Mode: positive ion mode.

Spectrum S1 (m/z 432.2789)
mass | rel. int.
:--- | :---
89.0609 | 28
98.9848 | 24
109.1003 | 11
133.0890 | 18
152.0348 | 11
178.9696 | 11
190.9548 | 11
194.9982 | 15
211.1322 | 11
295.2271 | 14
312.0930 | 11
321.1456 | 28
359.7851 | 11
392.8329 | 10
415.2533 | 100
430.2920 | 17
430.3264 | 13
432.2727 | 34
Precursor loses NH3 to 415.2533. Small ions: 109.1003 C8H13+. Observed at 10.1 min.

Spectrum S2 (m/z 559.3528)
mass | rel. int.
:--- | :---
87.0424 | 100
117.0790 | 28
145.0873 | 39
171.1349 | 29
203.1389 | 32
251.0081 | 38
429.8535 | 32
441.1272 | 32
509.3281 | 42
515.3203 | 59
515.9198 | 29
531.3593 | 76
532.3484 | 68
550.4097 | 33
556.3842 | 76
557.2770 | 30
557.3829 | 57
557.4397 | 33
Precursor loses CO to 531.3593. Observed at 9.7 min.

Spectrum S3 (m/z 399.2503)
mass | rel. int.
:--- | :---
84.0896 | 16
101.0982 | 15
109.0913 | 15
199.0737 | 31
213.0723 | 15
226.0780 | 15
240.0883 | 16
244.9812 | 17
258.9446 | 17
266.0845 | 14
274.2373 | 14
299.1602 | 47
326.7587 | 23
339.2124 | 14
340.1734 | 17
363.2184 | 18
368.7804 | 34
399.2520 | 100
[M+H]+ of C18H39O7P; best candidate, uncertain: Tri(butoxyethyl)phosphate, CCCCOCCOP(=O)(OCCOCCCC)OCCOCCCC. Observed at 9.8 min.

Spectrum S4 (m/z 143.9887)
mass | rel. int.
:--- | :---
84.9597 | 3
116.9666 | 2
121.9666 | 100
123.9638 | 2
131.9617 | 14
Likely inorganic or metal-containing ion. Observed at 10.4 min.

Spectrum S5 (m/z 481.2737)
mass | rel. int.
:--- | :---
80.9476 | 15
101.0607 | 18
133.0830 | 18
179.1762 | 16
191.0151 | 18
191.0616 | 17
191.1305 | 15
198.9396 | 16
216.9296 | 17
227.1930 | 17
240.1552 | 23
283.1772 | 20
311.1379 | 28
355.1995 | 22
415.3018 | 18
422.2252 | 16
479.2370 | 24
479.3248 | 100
Not annotated. Observed at 10.0 min.

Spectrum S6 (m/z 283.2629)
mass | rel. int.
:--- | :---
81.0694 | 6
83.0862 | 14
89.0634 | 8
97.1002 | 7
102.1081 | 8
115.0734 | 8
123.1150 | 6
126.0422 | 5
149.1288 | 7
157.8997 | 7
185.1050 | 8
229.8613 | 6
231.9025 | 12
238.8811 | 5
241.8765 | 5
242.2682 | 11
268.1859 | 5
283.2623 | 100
Ion C18H35O2+, likely [M+H]+ of C18H34O2; structure open. Observed at 8.3 min.

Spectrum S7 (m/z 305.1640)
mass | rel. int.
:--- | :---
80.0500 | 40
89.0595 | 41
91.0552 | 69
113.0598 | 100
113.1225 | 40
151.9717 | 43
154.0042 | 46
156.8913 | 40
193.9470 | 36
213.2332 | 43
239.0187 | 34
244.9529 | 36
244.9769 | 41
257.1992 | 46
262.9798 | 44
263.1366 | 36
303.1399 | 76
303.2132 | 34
Small ions: 113.0598 C6H9O2+, 89.0595 C4H9O2+, 80.0500 C5H6N+. Often a marker: 89.0595 (polyethylene glycol unit); isomers are possible. Observed at 8.9 min.

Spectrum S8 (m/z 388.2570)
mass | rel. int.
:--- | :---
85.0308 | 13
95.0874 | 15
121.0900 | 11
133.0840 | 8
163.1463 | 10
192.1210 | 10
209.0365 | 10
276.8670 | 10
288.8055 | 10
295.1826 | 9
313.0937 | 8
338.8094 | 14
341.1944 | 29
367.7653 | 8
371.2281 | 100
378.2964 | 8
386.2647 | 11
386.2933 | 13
Tentative formulas, best first: C20H35N3NaO3+, score 0.14. Observed at 9.5 min.

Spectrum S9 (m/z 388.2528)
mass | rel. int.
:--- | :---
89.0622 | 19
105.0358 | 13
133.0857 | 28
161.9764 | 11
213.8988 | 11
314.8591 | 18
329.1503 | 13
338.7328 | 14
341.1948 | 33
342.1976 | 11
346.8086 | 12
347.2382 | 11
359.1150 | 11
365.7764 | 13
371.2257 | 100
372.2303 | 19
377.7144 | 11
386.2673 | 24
Tentative composition C16H38NO9+. This spectrum alone may not be enough to confirm it. Observed at 9.9 min.

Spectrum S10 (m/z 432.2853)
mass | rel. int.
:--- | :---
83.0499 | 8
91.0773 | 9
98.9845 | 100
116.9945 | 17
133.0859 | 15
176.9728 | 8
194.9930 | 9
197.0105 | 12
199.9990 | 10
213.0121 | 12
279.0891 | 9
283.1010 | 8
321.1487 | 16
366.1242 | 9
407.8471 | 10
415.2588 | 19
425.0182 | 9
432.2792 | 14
Precursor loses NH3 to 415.2588. Small ions: 133.0859 C6H13O3+, 83.0499 C5H7O+. Often a marker: 133.0859 (polyethylene glycol unit); isomers are possible. Observed at 9.5 min.

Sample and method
Source: Homo sapiens
Mass spectrometer: maXis impact HD
Study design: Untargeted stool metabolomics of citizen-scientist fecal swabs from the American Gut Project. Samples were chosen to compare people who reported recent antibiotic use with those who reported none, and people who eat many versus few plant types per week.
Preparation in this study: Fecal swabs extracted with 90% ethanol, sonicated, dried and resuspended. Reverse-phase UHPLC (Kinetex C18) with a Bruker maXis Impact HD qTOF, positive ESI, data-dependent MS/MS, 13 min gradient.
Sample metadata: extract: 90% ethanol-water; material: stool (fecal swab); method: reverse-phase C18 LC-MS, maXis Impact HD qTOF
Study: American Gut Phase 1 - Metabolomics
